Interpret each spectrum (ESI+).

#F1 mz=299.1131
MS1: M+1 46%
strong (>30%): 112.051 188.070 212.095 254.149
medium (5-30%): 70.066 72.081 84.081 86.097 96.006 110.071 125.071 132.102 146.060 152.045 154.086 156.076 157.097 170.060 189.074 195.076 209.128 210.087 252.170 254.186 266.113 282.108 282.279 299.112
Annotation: Low-mass fragments fit 156.076 C6H10N3O2+, 152.045 C6H6N3O2+, 86.097 C5H12N+, 84.081 C5H10N+, 72.081 C4H10N+, 70.066 C4H8N+. Often a marker: 86.097 (leucine or isoleucine immonium), 70.066 (proline immonium); isomers are possible. Retention 324 s. CE 30.

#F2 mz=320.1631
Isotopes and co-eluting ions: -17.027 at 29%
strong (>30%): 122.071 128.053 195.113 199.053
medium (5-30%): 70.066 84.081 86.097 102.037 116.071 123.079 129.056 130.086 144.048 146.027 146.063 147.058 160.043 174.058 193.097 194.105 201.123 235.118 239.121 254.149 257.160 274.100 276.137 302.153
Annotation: Neutral losses: H2O to 302.153. Ranked ion formulas (unconfirmed): C13H26N3O4S+ 0.73. If right, neutral C13H25N3O4S, [M+H]+. Assuming C13H26N3O4S+: fragments: 302.153 C13H24N3O3S+, 276.137 C11H22N3O3S+, 254.149 C12H20N3O3+, 239.121 C12H19N2OS+, 201.123 C9H17N2O3+, 195.113 C10H15N2O2+, 193.097 C10H13N2O2+, 174.058 C7H12NO2S+, 160.043 C6H10NO2S+, 146.063 C6H12NOS+, 146.027 C5H8NO2S+, 144.048 C6H10NOS+, 130.086 C6H12NO2+, 128.053 C6H10NS+, 122.071 C6H8N3+, 116.071 C5H10NO2+, 102.037 C4H8NS+, 86.097 C5H12N+, 84.081 C5H10N+, 70.066 C4H8N+. Retention 305 s. CE 30.

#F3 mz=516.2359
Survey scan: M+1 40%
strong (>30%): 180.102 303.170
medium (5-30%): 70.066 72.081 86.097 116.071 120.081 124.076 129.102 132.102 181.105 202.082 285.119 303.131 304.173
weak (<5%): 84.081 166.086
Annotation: Low-mass fragments fit 120.081 C8H10N+, 116.071 C5H10NO2+, 86.097 C5H12N+, 72.081 C4H10N+, 70.066 C4H8N+. Often a marker: 86.097 (leucine or isoleucine immonium); isomers are possible. Retention 315 s. CE 30.

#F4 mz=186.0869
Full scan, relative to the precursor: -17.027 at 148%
strong (>30%): 169.061 [C7H9N2O3+ loss of NH3]
medium (5-30%): 84.045 [C4H6NO+] 113.071 [C5H9N2O+ loss of C2H3NO2] 122.060 138.055 140.070 141.066 [C6H9N2O2+ loss of CH3NO] 141.102 156.088 168.065 170.064
weak (<5%): 70.066 [C4H8N+] 74.061 128.071 167.081
Annotation: C7H12N3O3+; most likely C7H11N3O3 as [M+H]+. No structure assigned. Confidence 0.85. Retention 315 s. CE 30.

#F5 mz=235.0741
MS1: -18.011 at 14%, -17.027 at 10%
strong (>30%): 171.076 [C7H11N2O3+ loss of CH4OS]
medium (5-30%): 110.071 153.066 [C7H9N2O2+ loss of CH6O2S] 172.080
weak (<5%): 70.066 144.993
Annotation: Best ion formula, uncertain: C8H15N2O4S+. Confidence 0.51. Retention 318 s. CE 30.

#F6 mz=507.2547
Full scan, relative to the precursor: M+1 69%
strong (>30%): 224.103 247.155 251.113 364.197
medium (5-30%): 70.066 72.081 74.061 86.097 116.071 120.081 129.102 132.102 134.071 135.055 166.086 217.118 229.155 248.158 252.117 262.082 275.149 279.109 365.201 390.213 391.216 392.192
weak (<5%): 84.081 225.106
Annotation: Low-mass fragments fit 134.071 C7H8N3+, 120.081 C8H10N+, 116.071 C5H10NO2+, 86.097 C5H12N+, 74.061 C3H8NO+, 72.081 C4H10N+, 70.066 C4H8N+. Often a marker: 120.081 (phenylalanine immonium), 86.097 (leucine or isoleucine immonium); isomers are possible. Retention 310 s. CE 30.

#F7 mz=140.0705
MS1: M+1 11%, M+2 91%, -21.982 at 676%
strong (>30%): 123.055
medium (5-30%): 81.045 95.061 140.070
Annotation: Best ion formula, uncertain: C7H10NO2+. Some main peaks are unassigned, so the spectrum may be mixed. Retention 321 s. CE 30.

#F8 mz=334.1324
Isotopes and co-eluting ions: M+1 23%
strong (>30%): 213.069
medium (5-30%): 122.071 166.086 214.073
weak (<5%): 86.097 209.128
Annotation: Low-mass fragments fit 122.071 C6H8N3+. Ranked ion formulas (unconfirmed): C15H20N5O2S+ 0.16. Retention 304 s. CE 30.

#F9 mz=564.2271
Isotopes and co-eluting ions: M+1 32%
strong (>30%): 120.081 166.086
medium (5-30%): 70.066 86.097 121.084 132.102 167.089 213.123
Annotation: Low-mass fragments fit 120.081 C8H10N+, 86.097 C5H12N+, 70.066 C4H8N+. Often a marker: 120.081 (phenylalanine immonium); isomers are possible. Retention 310 s. CE 30.

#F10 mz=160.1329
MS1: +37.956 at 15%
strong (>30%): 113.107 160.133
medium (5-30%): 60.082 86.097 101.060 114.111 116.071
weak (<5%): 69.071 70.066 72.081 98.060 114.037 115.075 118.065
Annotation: The ion is C8H18NO2+. Some main peaks are unassigned, so the spectrum may be mixed. Retention 333 s. CE 30.

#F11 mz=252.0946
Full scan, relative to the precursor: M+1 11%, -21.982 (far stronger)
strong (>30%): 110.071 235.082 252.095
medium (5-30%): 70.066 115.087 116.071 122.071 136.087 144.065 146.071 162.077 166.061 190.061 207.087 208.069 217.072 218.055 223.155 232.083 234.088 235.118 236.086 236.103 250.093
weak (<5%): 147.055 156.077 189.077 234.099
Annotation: Best ion formula, uncertain: C9H15N3NaO4+. This ion alone may not settle the call. Retention 312 s. CE 30.

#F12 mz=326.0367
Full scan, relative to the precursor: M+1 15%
strong (>30%): 260.023 [C10H6N5O2S+ loss of CH6OS] 261.031 [C10H7N5O2S+•] 308.026 [C11H10N5O2S2+ loss of H2O] 326.037 [precursor]
medium (5-30%): 70.066 [C4H8N+] 72.081 84.081 86.097 110.072 [C5H8N3+] 116.071 120.081 [C8H10N+] 132.102 156.077 158.063 166.086 [C9H12NO2+] 181.097 195.112 202.084 212.095 232.028 [C9H6N5OS+ loss of C2H6O2S] 233.036 [C9H7N5OS+•] 246.044 [C10H8N5OS+ loss of CH4O2S] 279.024 [C10H9N5OS2+•] 280.032 [C10H10N5OS2+ loss of CH2O2] 295.019 [C10H9N5O2S2+•] 309.029
weak (<5%): 131.063 234.045 [C9H8N5OS+ loss of C2H4O2S]
Annotation: [M+H]+ of C11H11N5O3S2, probably Urothion, CSc1c(C(O)CO)sc2nc3nc(N)[nH]c(=O)c3nc12. Likely class: Pteridines and derivatives. Confidence 0.74. Retention 307 s. CE 30.
Structure candidates for C11H11N5O3S2 [M+H]+, most likely first: Urothion, CSc1c(C(O)CO)sc2nc3nc(N)[nH]c(=O)c3nc12: 74%; something else: 26%

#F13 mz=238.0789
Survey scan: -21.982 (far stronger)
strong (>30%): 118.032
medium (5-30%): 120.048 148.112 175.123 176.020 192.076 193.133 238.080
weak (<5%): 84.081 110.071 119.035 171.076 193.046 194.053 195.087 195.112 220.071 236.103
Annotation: Best ion formula, uncertain: C8H13N3NaO4+. This ion alone may not settle the call. Some main peaks are unassigned, so the spectrum may be mixed. Retention 324 s. CE 30.

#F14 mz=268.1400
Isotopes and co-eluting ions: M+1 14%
strong (>30%): 136.062 [C5H6N5+] 137.046 [C5H5N4O+]
medium (5-30%): 86.097 [C5H12N+] 110.071 [C5H8N3+] 132.102 [C6H14NO2+] 138.049 153.066 [C7H9N2O2+] 156.077 [C6H10N3O2+] 195.076 [C9H11N2O3+ loss of C2H7N3] 221.103 [C10H13N4O2+ loss of CH5NO] 249.098
weak (<5%): 84.081 [C5H10N+] 125.071 [C6H9N2O+] 197.092 [C9H13N2O3+ loss of C2H5N3] 222.112 242.113 250.101
Annotation: Best ion formula, uncertain: C11H18N5O3+. Confidence 0.53. Retention 308 s. CE 30.

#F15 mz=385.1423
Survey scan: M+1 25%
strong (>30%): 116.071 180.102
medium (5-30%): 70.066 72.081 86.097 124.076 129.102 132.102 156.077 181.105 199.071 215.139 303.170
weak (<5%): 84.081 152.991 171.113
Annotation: Low-mass fragments fit 156.077 C6H10N3O2+, 116.071 C5H10NO2+, 86.097 C5H12N+, 72.081 C4H10N+, 70.066 C4H8N+. Ranked ion formulas (unconfirmed): C17H25N2O6S+ 0.15. Retention 322 s. CE 30.

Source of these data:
Species: Mus musculus gut microbiota
Mass spectrometer: Thermo Q Exactive Orbitrap
Dose: 4 g/L
Method: HILIC positive mode
Time: 24 h
Material: culture medium of fecal microbiota
Treatment: 13C-cellulose
Run details: chromatography: HILIC; SeQuant ZIC-HILIC (150 x 2.1mm, 5um)
Project: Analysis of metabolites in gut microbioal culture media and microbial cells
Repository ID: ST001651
